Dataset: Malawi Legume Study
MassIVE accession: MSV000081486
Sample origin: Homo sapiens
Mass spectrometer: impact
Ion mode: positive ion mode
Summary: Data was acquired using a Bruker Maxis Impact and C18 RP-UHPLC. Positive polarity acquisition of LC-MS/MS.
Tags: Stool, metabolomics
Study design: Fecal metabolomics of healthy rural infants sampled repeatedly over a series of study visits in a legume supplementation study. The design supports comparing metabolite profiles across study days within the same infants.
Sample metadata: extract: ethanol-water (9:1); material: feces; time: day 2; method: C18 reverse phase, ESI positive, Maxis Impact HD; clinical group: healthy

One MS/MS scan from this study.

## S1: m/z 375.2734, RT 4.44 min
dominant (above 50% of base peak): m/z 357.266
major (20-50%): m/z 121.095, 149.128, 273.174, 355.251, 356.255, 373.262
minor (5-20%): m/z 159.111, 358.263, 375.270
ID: Tentative composition C23H36NO3+. The selected precursor is its M+1 isotope peak.
